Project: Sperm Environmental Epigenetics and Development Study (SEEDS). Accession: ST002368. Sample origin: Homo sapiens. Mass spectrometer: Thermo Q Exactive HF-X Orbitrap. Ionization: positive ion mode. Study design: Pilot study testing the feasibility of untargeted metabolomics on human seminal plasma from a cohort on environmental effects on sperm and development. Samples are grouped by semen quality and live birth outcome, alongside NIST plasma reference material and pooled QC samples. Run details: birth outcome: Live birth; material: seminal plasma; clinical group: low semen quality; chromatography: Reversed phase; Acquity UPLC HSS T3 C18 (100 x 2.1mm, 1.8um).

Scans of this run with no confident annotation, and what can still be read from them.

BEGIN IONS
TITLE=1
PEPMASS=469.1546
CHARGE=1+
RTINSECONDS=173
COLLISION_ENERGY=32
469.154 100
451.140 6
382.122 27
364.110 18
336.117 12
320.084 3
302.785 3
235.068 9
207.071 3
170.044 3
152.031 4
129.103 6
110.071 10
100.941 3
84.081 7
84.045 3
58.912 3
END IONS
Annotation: C17H26N4NaO10+; most likely C17H26N4O10 as [M+Na]+. No structure assigned. Another ion of the same compound would help confirm this.
Fragment ions: 469.154 = C17H26N4NaO10+ precursor; 382.122 = C14H21N3NaO8+; 336.117 = C13H19N3NaO6+; 235.068 = C6H11N4O6+; 170.044 = C7H8NO4+; 129.103 = C6H13N2O+; 110.071 = C5H8N3+; 84.081 = C5H10N+; 84.045 = C4H6NO+

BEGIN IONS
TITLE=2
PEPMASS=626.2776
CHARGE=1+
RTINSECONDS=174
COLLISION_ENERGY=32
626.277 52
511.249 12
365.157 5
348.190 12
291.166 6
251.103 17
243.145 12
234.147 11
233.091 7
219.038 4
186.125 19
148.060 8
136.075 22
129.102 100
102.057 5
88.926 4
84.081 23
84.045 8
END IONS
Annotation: Low-mass fragments fit 148.060 C5H10NO4+, 129.102 C6H13N2O+, 84.081 C5H10N+, 84.045 C4H6NO+. Commonly read as 84.081 (lysine or pipecolate immonium), though other structures fit. No formula scored well. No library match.

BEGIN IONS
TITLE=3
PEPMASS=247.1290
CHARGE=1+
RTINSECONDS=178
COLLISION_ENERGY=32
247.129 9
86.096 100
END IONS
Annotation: Ion formula probably C10H19N2O5+. Class: Carboxylic acids and derivatives.
Fragment ions: 247.129 = C10H19N2O5+ precursor; 86.096 = C5H12N+
Ranked candidates for C10H18N2O5 [M+H]+: Ile-Asp, CCC(C)C(N)C(=O)NC(CC(=O)O)C(=O)O, p=35%; Leu-Asp, CC(C)CC(N)C(=O)NC(CC(=O)O)C(=O)O, p=15%; something else, p=50%

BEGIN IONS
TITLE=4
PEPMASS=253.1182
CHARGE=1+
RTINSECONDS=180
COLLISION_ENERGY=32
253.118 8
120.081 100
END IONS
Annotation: Likely H-Phe-Ser-OH, NC(Cc1ccccc1)C(=O)NC(CO)C(=O)O or a close isomer (C12H16N2O4, [M+H]+). Class: Carboxylic acids and derivatives.
Fragment ions: 253.118 = C12H17N2O4+ precursor; 120.081 = C8H10N+
Ranked candidates for C12H16N2O4 [M+H]+: H-Phe-Ser-OH, NC(Cc1ccccc1)C(=O)NC(CO)C(=O)O, p=72%; something else, p=28%

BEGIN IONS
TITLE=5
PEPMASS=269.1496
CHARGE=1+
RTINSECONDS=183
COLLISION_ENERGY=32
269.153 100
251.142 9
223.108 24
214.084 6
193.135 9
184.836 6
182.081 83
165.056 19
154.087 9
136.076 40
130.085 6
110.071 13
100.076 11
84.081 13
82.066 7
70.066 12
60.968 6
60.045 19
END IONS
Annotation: Neutral losses: C2H6O to 223.108. Tentative formulas, best first: C13H21N2O4+, score 0.86. If right, neutral C13H20N2O4, [M+H]+. If C13H21N2O4+: fragment formulas: 223.108 C11H15N2O3+, 193.135 C11H17N2O+, 182.081 C9H12NO3+, 165.056 C9H9O3+, 154.087 C8H12NO2+, 136.076 C8H10NO+, 100.076 C5H10NO+, 84.081 C5H10N+, 82.066 C5H8N+, 70.066 C4H8N+, 60.045 C2H6NO+. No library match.

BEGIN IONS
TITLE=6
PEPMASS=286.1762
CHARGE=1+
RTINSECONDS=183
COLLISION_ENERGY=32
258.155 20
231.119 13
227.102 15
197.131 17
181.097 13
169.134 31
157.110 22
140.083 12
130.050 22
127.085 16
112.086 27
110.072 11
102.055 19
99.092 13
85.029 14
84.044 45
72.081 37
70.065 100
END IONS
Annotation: Ion formula probably C13H24N3O4+.
Fragment ions: 181.097 = C9H13N2O2+; 169.134 = C9H17N2O+; 130.050 = C5H8NO3+; 112.086 = C5H10N3+; 110.072 = C5H8N3+; 102.055 = C4H8NO2+; 99.092 = C5H11N2+; 85.029 = C4H5O2+; 84.044 = C4H6NO+; 72.081 = C4H10N+; 70.065 = C4H8N+
Ranked candidates for C13H23N3O4 [M+H]+: Pro-Val-Ala, CC(NC(=O)C(NC(=O)C1CCCN1)C(C)C)C(=O)O, p=5%; Val-Pro-Ala, CC(NC(=O)C1CCCN1C(=O)C(N)C(C)C)C(=O)O, p=5%; something else, p=90%

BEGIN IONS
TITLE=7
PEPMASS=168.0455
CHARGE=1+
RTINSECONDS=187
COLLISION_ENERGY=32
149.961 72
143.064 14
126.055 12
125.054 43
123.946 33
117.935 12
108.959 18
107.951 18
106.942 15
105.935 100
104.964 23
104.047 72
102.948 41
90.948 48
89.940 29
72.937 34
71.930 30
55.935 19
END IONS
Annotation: Ion formula probably C6H11NNaOS+. The call may need more than this one scan. Some main peaks are unassigned, so the spectrum may be mixed.

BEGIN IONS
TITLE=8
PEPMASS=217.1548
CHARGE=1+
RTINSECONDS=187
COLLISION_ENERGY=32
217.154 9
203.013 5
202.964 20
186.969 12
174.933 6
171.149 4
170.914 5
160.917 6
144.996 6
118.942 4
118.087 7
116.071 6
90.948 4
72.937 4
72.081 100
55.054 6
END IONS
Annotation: C10H21N2O3+; most likely C10H20N2O3 as [M+H]+. No structure assigned. Class: Carboxylic acids and derivatives. The spectrum may be mixed.
Fragment ions: 217.154 = C10H21N2O3+ precursor; 171.149 = C9H19N2O+; 118.087 = C5H12NO2+; 116.071 = C5H10NO2+; 72.081 = C4H10N+; 55.054 = C4H7+
Ranked candidates for C10H20N2O3 [M+H]+: Valylvaline, CC(C)C(N)C(=O)NC(C(=O)O)C(C)C, p=23%; 2-(2-aminopentanoylamino)-3-methylbutanoic acid, CCCC(N)C(=O)NC(C(=O)O)C(C)C, p=7%; something else, p=70%
